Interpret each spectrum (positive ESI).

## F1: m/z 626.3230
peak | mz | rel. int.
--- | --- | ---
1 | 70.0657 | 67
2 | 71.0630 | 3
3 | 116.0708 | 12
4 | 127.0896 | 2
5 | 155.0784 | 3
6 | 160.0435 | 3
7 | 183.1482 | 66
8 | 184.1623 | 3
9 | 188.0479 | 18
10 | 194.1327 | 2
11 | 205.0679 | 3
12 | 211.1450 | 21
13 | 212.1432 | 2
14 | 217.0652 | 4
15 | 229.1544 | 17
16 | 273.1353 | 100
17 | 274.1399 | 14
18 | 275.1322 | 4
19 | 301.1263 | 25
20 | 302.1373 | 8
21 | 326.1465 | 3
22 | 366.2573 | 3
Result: Best ion formula, uncertain: C31H44N7O7+. Confidence 0.83. RT 1.7 min.
Peak assignments: 229.1544 = C11H21N2O3+ | 211.1450 = C11H19N2O2+ | 183.1482 = C10H19N2O+ | 116.0708 = C5H10NO2+ | 70.0657 = C4H8N+

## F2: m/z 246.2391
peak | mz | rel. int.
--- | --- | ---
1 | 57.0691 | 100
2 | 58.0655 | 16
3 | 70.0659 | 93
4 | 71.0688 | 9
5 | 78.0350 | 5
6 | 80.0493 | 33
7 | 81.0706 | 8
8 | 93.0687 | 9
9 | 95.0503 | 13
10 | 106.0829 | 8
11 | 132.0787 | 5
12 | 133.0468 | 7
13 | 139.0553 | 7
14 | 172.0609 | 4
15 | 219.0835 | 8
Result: Best ion formula, uncertain: C14H32NO2+. This scan alone may not settle the call. Confidence 0.81. RT 1.7 min.
Peak assignments: 93.0687 = C7H9+ (loss of C7H23NO2) | 81.0706 = C6H9+ (loss of C8H23NO2) | 70.0659 = C4H8N+ (loss of C10H24O2) | 58.0655 = C3H8N+ (loss of C11H24O2) | 57.0691 = C4H9+ (loss of C10H23NO2)
Chance of each structure for C14H28O2 [M+NH4]+: Ethyl dodecanoate, CCCCCCCCCCCC(=O)OCC 0.30 | Hexyl octanoate, CCCCCCCC(=O)OCCCCCC 0.06 | not listed 0.64

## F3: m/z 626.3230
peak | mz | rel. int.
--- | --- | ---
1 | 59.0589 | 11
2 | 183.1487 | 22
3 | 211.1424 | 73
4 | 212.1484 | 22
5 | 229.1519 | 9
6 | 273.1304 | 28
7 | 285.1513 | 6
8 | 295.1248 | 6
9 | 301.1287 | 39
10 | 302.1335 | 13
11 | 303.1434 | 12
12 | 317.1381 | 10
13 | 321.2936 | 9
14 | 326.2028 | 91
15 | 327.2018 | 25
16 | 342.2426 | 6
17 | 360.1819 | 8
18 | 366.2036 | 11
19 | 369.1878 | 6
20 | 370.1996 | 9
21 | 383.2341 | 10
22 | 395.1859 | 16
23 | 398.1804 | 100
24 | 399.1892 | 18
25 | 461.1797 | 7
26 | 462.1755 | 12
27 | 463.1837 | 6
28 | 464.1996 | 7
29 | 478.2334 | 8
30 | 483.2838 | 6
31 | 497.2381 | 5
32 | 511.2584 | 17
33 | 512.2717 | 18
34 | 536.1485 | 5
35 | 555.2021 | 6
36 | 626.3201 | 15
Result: Likely formula C31H43N7O7 ([M+H]+, ion C31H44N7O7+). This scan alone may not settle the call. Confidence 0.78. RT 1.7 min.
Peak assignments: 497.2381 = C26H33N4O6+ (loss of C5H11N3O) | 463.1837 = C26H27N2O6+ (loss of C5H17N5O) | 462.1755 = C19H24N7O7+ (loss of C12H20) | 461.1797 = C20H25N6O7+ (loss of C11H19N) | 395.1859 = C24H27O5+ | 327.2018 = C15H27N4O4+ | 326.2028 = C11H28N5O6+ | 285.1513 = C7H21N6O6+ | 211.1424 = C11H19N2O2+ | 183.1487 = C10H19N2O+ | 59.0589 = C2H7N2+

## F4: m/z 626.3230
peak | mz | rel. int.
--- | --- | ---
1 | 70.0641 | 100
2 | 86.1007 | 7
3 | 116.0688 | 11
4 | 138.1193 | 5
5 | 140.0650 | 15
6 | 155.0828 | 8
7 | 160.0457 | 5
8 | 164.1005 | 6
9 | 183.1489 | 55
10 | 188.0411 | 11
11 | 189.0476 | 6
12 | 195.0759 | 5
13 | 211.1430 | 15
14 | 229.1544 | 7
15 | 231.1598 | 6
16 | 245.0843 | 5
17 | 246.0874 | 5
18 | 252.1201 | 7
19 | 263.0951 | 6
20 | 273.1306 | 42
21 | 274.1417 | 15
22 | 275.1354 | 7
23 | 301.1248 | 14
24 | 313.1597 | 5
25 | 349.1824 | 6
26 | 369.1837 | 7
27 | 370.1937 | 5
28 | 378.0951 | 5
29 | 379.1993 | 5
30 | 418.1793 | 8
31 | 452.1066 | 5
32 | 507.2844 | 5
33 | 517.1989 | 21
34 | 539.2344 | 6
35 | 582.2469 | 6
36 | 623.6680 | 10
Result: Likely formula C31H43N7O7 ([M+H]+, ion C31H44N7O7+). This scan alone may not settle the call. Confidence 0.78. RT 1.7 min.
Peak assignments: 378.0951 = C21H16NO6+ | 263.0951 = C8H15N4O6+ | 246.0874 = C12H12N3O3+ | 229.1544 = C11H21N2O3+ | 211.1430 = C11H19N2O2+ | 195.0759 = C9H11N2O3+ | 183.1489 = C10H19N2O+ | 70.0641 = C4H8N+

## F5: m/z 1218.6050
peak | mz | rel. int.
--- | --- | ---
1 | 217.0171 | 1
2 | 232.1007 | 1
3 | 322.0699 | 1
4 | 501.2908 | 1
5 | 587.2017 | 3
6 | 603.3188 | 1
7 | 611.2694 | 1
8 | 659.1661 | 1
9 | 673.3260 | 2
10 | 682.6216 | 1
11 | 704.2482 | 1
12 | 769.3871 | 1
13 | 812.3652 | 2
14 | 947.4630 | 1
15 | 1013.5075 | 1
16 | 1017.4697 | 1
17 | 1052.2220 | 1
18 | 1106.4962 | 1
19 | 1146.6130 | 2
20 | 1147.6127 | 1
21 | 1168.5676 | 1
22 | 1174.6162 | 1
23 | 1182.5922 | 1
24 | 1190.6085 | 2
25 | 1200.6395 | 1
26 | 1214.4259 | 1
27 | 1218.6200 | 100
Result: Losses from the precursor: CO to 1190.6085, 2 H2O to 1182.5922, CO2 to 1174.6162. RT 1.9 min.

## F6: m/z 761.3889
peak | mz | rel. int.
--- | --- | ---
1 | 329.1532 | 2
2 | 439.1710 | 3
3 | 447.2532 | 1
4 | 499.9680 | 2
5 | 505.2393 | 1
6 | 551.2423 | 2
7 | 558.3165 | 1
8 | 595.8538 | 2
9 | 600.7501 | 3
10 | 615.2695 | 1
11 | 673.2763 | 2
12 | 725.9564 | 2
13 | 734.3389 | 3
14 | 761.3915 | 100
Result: Best ion formula, uncertain: C37H54N8NaO8+. This ion alone may not settle the call. Confidence 0.60. RT 1.9 min.

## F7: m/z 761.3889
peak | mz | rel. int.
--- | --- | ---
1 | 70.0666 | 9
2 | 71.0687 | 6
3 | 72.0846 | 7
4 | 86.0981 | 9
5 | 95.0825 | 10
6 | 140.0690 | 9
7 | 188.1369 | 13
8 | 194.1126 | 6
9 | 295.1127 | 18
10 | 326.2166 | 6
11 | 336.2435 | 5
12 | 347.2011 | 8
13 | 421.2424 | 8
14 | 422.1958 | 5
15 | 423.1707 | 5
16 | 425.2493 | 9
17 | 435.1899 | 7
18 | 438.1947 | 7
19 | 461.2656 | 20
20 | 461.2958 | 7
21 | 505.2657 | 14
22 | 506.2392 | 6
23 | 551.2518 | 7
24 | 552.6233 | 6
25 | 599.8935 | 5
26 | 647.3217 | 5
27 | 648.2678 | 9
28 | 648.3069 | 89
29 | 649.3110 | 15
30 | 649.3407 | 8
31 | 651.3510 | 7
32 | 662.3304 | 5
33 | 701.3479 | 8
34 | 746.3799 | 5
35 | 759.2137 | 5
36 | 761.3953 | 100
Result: Best ion formula, uncertain: C37H54N8NaO8+. This ion alone may not settle the call. Confidence 0.56. RT 1.9 min.
Peak assignments: 761.3953 = C37H54N8NaO8+ precursor | 648.2678 = C30H39N7NaO8+ (loss of C7H15N) | 336.2435 = C22H30N3+

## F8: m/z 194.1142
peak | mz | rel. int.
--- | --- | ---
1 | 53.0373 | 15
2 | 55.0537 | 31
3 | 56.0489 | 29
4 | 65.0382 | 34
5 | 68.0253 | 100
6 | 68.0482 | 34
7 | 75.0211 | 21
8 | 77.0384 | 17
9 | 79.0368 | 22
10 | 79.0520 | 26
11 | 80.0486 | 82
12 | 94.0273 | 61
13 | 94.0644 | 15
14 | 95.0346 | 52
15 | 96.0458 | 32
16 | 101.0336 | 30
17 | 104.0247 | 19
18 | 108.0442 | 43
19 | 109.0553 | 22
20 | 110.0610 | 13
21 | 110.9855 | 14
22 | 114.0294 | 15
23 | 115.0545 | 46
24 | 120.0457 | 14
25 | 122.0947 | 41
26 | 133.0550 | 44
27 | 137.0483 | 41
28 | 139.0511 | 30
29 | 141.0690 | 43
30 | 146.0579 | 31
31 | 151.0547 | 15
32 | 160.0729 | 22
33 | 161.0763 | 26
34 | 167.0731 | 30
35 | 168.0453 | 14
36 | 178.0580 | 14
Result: Small ions: 56.0489 C3H6N+, 55.0537 C4H7+. RT 1.9 min.

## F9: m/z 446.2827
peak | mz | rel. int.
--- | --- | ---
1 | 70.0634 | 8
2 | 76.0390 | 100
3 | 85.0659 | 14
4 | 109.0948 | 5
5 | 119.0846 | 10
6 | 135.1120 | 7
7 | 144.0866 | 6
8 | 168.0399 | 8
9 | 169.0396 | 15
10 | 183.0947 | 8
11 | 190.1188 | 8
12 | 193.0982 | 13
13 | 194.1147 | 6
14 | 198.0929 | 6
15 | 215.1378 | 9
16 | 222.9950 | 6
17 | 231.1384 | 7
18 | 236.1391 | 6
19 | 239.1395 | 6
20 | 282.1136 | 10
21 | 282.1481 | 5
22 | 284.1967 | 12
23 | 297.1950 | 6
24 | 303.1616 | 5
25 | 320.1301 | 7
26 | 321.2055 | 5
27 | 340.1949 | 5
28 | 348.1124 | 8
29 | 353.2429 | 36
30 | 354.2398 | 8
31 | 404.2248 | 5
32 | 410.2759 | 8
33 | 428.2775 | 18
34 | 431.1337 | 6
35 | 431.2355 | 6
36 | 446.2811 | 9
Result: Small ions: 85.0659 C5H9O+, 76.0390 C2H6NO2+, 70.0634 C4H8N+. RT 1.9 min.

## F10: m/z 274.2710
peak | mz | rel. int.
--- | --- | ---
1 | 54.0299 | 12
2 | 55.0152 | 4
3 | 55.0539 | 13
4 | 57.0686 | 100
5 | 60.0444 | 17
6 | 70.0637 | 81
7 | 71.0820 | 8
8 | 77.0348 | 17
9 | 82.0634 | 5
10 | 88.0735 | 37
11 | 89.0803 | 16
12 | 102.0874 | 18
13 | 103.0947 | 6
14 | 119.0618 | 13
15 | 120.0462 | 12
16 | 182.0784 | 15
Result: Composition C16H36NO2+; not identified further. This scan alone may not settle the call. Confidence 0.98. RT 2.0 min.
Peak assignments: 57.0686 = C4H9+ | 55.0539 = C4H7+

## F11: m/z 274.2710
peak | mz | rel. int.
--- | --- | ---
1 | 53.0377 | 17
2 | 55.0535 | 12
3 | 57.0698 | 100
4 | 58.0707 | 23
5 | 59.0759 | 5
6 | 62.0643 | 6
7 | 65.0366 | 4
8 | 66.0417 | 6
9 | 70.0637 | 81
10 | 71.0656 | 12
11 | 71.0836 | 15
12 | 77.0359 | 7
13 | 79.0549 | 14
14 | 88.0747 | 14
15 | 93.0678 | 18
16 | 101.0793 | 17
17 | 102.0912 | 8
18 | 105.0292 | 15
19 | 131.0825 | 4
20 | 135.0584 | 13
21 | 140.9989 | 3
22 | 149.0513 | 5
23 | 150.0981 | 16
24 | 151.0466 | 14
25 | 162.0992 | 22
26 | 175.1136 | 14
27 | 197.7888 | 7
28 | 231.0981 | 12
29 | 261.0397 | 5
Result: Best ion formula, uncertain: C16H36NO2+. Likely class: Fatty Acyls. Confidence 0.66. RT 2.0 min.
Peak assignments: 102.0912 = C5H12NO+ (loss of C11H24O) | 88.0747 = C4H10NO+ (loss of C12H26O) | 79.0549 = C6H7+ (loss of C10H29NO2) | 70.0637 = C4H8N+ | 57.0698 = C4H9+ | 55.0535 = C4H7+ | 53.0377 = C4H5+
Chance of each structure: Lauryldiethanolamine, CCCCCCCCCCCCN(CCO)CCO as [M+H]+ 0.38 | Palmitic acid, CCCCCCCCCCCCCCCC(=O)O as [M+NH4]+ 0.04 | not listed 0.58

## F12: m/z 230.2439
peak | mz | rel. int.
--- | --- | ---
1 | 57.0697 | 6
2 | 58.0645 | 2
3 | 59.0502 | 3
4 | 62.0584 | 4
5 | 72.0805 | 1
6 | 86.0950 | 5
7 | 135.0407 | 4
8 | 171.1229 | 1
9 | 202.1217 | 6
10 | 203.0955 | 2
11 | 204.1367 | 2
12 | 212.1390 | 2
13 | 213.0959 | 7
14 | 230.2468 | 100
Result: Small ions: 62.0584 C2H8NO+. RT 2.0 min.

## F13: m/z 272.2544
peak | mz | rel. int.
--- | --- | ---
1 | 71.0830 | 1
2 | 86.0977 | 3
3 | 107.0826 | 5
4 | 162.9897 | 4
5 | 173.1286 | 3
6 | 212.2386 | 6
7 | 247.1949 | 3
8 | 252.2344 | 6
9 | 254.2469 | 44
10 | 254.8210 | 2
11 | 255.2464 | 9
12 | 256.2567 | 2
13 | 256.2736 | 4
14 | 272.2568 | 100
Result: Composition C16H34NO2+; not identified further. This scan alone may not settle the call. Confidence 0.93. RT 2.0 min.
Peak assignments: 272.2568 = C16H34NO2+ precursor | 254.2469 = C16H32NO+ (loss of H2O) | 212.2386 = C14H30N+ (loss of C2H4O2) | 86.0977 = C5H12N+ (loss of C11H22O2)

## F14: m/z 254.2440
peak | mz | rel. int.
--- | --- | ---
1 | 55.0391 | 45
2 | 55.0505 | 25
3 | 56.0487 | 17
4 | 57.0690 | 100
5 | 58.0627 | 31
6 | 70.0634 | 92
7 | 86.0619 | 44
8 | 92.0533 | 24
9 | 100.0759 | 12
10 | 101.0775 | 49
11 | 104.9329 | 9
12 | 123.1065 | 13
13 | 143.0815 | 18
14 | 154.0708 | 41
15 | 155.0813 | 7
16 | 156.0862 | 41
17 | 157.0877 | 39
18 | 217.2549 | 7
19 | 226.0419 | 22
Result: Small ions: 70.0634 C4H8N+. Commonly read as 70.0634 (proline immonium), though other structures fit. RT 2.0 min.

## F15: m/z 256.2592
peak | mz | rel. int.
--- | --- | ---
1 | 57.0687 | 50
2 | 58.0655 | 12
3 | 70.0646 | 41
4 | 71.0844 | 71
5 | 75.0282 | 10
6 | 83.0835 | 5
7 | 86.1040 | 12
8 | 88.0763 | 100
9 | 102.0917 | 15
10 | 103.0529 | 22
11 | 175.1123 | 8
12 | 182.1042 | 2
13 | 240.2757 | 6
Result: No annotation. RT 2.1 min.

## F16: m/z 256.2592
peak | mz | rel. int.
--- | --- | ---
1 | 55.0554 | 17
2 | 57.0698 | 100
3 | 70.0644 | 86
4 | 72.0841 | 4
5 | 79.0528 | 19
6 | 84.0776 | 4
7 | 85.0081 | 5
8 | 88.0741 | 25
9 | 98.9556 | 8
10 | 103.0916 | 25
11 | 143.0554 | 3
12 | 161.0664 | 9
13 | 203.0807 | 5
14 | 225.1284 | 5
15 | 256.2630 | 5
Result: Small ions: 55.0554 C4H7+. RT 2.1 min.

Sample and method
Organism: Antarctic bacteria
Instrument: Agilent QTOF
Preparation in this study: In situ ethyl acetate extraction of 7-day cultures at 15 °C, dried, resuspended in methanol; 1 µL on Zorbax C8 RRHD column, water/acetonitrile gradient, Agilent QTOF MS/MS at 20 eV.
Treatment: sodium nitroprusside (SNP)
Data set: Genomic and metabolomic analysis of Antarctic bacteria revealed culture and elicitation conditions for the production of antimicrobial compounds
